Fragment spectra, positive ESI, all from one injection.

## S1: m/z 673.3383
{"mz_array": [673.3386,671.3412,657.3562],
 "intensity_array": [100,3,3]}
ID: Ion formula C28H58KO15+; adduct and structure open. This ion alone may not settle the call. Eluted at 252 s.

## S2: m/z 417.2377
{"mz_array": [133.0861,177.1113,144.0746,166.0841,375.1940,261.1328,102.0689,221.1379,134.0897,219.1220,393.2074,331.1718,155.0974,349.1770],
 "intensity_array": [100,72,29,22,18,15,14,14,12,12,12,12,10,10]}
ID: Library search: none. Formula: undetermined. Neutral losses: C3H6 to 375.1940, C5H8 to 349.1770. Eluted at 268 s.

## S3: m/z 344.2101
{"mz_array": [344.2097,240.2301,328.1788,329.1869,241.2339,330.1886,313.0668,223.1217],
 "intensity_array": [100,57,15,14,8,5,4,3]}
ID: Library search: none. Ranked ion formulas (unconfirmed): C17H30NO6+, score 0.11. Eluted at 386 s.

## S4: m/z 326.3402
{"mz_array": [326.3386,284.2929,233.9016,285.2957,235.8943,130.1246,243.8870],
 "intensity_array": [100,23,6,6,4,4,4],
 "ion": ["precursor","C18H38NO+ (loss of C3H6)","","","","",""]}
ID: Ion formula probably C21H44NO+. Estimated probability 0.50. Eluted at 669 s.
Structure candidates for C21H43NO [M+H]+, most likely first: N-propan-2-yloctadecanamide, CCCCCCCCCCCCCCCCCC(=O)NC(C)C: 0.16; 16-methyl-N-propan-2-ylheptadecanamide, CC(C)CCCCCCCCCCCCCCC(=O)NC(C)C: 0.06; not listed: 0.78

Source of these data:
Organism listed for the study: Homo sapiens
Acquired on: maXis
Run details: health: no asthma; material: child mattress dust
Project: Mattress Dust
